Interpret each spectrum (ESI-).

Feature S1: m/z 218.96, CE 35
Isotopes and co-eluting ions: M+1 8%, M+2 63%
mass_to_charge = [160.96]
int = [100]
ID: The ion is C8H5Cl2O3-. A better scan would help confirm this. RT = 32.0 min

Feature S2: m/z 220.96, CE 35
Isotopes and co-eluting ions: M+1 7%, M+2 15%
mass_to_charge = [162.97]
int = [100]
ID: The ion is C8H5Cl2O3-. What was isolated is the M+2 isotope of that ion. RT = 32.0 min

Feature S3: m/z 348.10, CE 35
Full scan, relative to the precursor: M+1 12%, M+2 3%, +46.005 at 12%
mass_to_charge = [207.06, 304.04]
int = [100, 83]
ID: Tentatively Ampicillin, CC1(C)SC2C(NC(=O)C(N)c3ccccc3)C(=O)N2C1C(=O)O or a related isomer (C16H19N3O4S, [M-H]-). A better scan would help confirm this. RT = 32.0 min.
Candidates for C16H19N3O4S [M-H]-, with the chance of each: Ampicillin, CC1(C)SC2C(NC(=O)C(N)c3ccccc3)C(=O)N2C1C(=O)O: 0.68; Penicillin T, CC1(C)SC2C(NC(=O)Cc3ccc(N)cc3)C(=O)N2C1C(=O)O: 0.03; not listed: 0.29

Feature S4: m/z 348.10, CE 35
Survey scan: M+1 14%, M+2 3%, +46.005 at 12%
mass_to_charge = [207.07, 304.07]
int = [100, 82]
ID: Ion formula probably C16H18N3O4S-. A better scan would help confirm this. RT = 32.0 min

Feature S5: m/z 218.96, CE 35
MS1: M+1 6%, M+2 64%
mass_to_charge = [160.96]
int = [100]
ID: Ion formula probably C8H5Cl2O3-. RT = 32.0 min

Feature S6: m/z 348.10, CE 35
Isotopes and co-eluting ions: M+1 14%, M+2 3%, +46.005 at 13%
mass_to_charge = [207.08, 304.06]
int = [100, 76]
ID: Tentatively Ampicillin, CC1(C)SC2C(NC(=O)C(N)c3ccccc3)C(=O)N2C1C(=O)O or a related isomer (C16H19N3O4S, [M-H]-). A better scan would help confirm this. RT = 32.0 min.
Candidates for C16H19N3O4S [M-H]-, with the chance of each: Ampicillin, CC1(C)SC2C(NC(=O)C(N)c3ccccc3)C(=O)N2C1C(=O)O: 0.68; Penicillin T, CC1(C)SC2C(NC(=O)Cc3ccc(N)cc3)C(=O)N2C1C(=O)O: 0.03; not listed: 0.29

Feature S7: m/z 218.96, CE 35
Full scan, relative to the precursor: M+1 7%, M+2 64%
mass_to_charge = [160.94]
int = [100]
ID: The ion is C8H5Cl2O3-. A better scan would help confirm this. RT = 32.1 min

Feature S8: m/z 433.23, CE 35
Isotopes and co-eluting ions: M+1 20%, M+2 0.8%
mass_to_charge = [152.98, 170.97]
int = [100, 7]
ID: Ion formula probably C21H38O7P-. A better scan would help confirm this. RT = 32.1 min

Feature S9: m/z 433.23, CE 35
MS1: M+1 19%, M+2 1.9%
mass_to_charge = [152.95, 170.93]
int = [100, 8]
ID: Ion formula probably C21H38O7P-. A better scan would help confirm this. RT = 32.1 min

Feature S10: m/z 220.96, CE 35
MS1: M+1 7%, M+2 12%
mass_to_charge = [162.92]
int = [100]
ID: Ion formula probably C8H5Cl2O3-. What was isolated is the M+2 isotope of that ion. RT = 32.1 min

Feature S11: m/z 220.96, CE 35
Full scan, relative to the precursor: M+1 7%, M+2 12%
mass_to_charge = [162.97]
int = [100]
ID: The ion is C8H5Cl2O3-. What was isolated is the M+2 isotope of that ion. RT = 32.0 min

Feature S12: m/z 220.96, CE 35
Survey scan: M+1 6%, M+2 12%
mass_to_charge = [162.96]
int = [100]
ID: The ion is C8H5Cl2O3-. What was isolated is the M+2 isotope of that ion. RT = 32.0 min

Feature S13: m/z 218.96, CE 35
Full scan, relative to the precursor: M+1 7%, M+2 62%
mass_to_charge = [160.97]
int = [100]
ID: Ion formula probably C8H5Cl2O3-. RT = 32.0 min

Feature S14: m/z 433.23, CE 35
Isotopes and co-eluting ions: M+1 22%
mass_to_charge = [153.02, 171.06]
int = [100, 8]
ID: Ion formula probably C21H38O7P-. A better scan would help confirm this. RT = 32.0 min

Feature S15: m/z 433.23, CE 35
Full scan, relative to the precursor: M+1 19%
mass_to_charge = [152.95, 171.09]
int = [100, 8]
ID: Ion formula probably C21H38O7P-. A better scan would help confirm this. RT = 32.0 min

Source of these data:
Listed for the study as a whole: Jatropha curcas, blank sample
Mass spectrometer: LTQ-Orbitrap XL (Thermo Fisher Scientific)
Sample metadata: dev stage: stage 1 (female flower-buds); isolate: KDRI2022_SE15_JC0001; tissue: fruit; organism: Jatropha curcas
Project: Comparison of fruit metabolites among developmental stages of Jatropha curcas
